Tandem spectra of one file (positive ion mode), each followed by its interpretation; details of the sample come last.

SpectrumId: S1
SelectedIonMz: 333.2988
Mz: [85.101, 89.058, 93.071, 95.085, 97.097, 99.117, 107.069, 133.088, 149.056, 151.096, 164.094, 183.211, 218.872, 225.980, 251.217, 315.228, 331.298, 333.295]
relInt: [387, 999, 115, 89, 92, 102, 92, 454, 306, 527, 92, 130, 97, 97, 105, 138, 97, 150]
Best ion formula, uncertain: C19H41O4+. This scan alone may not settle the call. Some main peaks are unassigned, so the spectrum may be mixed. It comes off at 5.0 min.

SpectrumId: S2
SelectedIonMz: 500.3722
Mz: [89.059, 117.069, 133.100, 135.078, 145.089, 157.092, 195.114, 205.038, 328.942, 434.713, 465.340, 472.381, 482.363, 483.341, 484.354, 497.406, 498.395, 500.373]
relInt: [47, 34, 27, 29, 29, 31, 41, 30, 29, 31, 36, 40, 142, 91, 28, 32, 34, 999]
Best ion formula, uncertain: C31H50NO4+. It comes off at 5.2 min.

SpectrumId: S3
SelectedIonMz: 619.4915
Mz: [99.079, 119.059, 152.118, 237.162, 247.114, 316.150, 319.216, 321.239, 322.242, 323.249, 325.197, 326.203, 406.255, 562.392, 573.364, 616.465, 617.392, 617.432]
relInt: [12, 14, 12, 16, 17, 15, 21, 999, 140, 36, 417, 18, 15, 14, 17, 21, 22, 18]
Best ion formula, uncertain: C36H68NaO6+. Estimated probability 0.82. It comes off at 5.2 min.

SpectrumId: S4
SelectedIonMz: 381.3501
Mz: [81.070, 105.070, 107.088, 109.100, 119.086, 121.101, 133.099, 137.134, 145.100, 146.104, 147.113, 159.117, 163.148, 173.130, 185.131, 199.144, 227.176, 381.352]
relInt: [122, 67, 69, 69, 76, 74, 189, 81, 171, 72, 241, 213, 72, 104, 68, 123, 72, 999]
Low-mass fragments fit 145.100 C11H13+, 109.100 C8H13+, 105.070 C8H9+, 81.070 C6H9+. It comes off at 5.3 min.

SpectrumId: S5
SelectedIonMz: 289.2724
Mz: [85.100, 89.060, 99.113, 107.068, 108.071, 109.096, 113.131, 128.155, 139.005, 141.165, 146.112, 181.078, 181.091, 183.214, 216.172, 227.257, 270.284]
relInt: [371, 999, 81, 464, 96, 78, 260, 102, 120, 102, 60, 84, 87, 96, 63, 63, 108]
Low-mass fragments fit 113.131 C8H17+, 89.060 C4H9O2+, 85.100 C6H13+. Commonly read as 89.060 (polyethylene glycol unit), though other structures fit. It comes off at 5.3 min.

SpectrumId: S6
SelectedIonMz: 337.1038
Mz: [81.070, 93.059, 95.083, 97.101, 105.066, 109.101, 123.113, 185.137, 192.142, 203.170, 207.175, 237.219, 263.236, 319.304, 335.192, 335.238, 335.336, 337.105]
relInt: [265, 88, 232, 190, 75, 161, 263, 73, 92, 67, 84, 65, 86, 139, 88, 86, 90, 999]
Best ion formula, uncertain: C18H18NaO5+. It comes off at 5.3 min.

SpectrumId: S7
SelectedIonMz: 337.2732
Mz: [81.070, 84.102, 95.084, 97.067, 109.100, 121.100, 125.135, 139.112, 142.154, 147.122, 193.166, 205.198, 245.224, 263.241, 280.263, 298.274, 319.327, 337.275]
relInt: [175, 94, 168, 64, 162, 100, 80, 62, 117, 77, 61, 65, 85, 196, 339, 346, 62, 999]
Low-mass fragments fit 121.100 C9H13+, 109.100 C8H13+, 81.070 C6H9+. It comes off at 5.4 min.

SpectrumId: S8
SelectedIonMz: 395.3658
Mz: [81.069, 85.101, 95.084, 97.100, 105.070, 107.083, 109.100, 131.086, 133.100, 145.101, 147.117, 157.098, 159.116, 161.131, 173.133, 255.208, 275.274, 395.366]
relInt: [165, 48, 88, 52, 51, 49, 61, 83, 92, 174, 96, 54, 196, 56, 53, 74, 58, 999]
C29H47+; most likely C29H50O2 as [M+H-2H2O]+. No structure assigned. Class: Steroids and steroid derivatives. Estimated probability 0.83. It comes off at 5.4 min.
Fragment ions: 395.366: C29H47+ precursor; 255.208: C19H27+; 161.131: C12H17+; 159.116: C12H15+; 145.101: C11H13+; 133.100: C10H13+; 131.086: C10H11+; 109.100: C8H13+; 105.070: C8H9+; 97.100: C7H13+; 95.084: C7H11+; 85.101: C6H13+; 81.069: C6H9+

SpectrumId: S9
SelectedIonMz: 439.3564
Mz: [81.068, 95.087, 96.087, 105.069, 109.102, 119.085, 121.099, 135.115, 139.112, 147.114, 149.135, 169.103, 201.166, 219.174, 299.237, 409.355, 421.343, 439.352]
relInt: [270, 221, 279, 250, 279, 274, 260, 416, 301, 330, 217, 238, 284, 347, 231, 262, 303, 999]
Composition C30H47O2+; not identified further. This scan alone may not settle the call. It comes off at 5.5 min.

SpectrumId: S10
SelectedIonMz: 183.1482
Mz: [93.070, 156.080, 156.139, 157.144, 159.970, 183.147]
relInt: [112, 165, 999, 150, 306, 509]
Composition C10H19N2O+; not identified further. This scan alone may not settle the call. It comes off at 5.5 min.

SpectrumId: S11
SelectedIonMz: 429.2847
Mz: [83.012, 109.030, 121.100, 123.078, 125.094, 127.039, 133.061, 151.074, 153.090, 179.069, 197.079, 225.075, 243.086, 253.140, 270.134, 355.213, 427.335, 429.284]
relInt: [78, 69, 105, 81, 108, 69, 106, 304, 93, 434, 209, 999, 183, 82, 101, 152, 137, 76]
Low-mass fragments fit 127.039 C6H7O3+, 121.100 C9H13+, 83.012 C4H3O2+. It comes off at 5.5 min.

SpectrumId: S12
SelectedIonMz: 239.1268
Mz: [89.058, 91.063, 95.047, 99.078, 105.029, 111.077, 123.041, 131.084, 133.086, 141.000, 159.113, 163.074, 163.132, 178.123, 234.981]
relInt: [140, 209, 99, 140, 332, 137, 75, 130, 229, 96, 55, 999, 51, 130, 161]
Best ion formula, uncertain: C13H19O4+. This spectrum alone may not be enough to confirm it. It comes off at 5.6 min.

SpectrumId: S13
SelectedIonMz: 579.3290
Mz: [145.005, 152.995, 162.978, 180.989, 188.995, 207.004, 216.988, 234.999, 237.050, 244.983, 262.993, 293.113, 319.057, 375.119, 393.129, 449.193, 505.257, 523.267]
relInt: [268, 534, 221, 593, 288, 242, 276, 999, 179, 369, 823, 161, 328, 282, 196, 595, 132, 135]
Best ion formula, uncertain: C28H52O10P+. Estimated probability 0.67. It comes off at 5.7 min.
Fragment ions: 449.193: C20H34O9P+; 393.129: C16H26O9P+; 293.113: C12H22O6P+; 262.993: C8H8O8P+; 244.983: C8H6O7P+; 237.050: C8H14O6P+; 216.988: C7H6O6P+; 207.004: C6H8O6P+; 180.989: C4H6O6P+; 162.978: C4H4O5P+; 152.995: C3H6O5P+; 145.005: C5H6O3P+

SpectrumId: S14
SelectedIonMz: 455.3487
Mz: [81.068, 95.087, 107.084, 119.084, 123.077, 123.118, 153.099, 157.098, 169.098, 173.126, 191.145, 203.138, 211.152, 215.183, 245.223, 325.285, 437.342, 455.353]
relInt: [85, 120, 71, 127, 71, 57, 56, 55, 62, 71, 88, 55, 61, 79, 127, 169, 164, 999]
Low-mass fragments fit 119.084 C9H11+, 107.084 C8H11+. It comes off at 5.7 min.

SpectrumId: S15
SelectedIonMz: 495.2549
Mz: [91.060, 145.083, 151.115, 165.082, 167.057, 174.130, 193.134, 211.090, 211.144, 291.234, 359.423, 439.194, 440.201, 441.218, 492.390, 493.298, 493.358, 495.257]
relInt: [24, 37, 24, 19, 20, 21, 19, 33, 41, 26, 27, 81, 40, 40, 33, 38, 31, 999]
Unknown. It comes off at 5.7 min.

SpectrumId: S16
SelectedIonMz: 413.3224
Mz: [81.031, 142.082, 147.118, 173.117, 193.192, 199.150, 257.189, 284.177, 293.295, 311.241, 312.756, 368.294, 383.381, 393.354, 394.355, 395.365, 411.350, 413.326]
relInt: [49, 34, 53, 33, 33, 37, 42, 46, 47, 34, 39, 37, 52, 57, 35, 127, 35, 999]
Low-mass fragments fit 173.117 C9H17O3+. It comes off at 5.7 min.

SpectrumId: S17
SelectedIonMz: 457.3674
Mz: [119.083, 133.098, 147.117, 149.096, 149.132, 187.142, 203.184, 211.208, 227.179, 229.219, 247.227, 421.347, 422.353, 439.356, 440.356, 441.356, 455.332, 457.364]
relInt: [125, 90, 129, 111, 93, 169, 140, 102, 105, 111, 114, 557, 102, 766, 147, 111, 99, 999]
Neutral losses: H2O to 439.356. Low-mass fragments fit 149.132 C11H17+. It comes off at 5.8 min.

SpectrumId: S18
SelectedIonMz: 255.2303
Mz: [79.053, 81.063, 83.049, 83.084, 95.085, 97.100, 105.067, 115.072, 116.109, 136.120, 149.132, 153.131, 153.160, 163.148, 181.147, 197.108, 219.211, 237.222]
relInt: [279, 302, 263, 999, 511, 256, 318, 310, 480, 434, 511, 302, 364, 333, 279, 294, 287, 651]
Composition C16H31O2+; not identified further. Some main peaks are unassigned, so the spectrum may be mixed. It comes off at 5.8 min.

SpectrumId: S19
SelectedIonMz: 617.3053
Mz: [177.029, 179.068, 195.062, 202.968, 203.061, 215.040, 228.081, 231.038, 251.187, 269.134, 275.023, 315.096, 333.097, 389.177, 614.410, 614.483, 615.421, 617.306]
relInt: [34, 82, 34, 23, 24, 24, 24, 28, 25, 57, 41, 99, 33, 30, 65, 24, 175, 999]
No confident match or formula. It comes off at 5.8 min.

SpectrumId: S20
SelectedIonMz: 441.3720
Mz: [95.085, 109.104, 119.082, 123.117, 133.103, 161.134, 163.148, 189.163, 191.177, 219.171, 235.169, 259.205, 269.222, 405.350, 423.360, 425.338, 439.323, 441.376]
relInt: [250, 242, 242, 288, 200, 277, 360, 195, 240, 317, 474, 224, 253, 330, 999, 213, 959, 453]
Composition C30H49O2+; not identified further. This scan alone may not settle the call. It comes off at 6.2 min.

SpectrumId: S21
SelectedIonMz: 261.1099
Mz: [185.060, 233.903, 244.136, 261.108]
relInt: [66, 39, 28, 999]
Best ion formula, uncertain: C13H18NaO4+. This scan alone may not settle the call. It comes off at 6.2 min.

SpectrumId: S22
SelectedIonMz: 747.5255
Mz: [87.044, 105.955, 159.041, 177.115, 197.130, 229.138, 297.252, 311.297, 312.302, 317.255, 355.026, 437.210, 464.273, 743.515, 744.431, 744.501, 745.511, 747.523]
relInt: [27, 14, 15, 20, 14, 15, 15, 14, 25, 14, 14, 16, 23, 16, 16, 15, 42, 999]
Low-mass fragments fit 87.044 C4H7O2+. It comes off at 6.3 min.

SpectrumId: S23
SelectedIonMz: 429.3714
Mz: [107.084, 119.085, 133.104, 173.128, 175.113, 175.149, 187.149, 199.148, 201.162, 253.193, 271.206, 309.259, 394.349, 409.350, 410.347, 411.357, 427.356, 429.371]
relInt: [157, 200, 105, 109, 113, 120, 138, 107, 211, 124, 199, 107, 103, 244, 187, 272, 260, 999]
Composition C29H49O2+; not identified further. It comes off at 6.3 min.

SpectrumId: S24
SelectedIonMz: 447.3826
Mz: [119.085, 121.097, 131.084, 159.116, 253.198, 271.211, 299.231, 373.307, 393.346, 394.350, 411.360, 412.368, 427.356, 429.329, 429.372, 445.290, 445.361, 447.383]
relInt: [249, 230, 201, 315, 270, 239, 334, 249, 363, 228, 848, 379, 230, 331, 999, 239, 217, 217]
Composition C29H51O3+; not identified further. It comes off at 6.3 min.

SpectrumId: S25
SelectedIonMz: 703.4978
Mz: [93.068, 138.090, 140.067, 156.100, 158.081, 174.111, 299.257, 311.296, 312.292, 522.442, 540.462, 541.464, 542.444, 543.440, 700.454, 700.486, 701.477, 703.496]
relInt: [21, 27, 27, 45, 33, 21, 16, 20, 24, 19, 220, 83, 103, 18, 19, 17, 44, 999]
Best ion formula, uncertain: C36H72NaO11+. Another ion of the same compound would help confirm this. It comes off at 6.3 min.

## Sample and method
Sample origin: Homo sapiens
Mass spectrometer: maXis
Sample: extract: 90% ethanol; material: feces (swab extract)
Data set: AMG 500 09202016
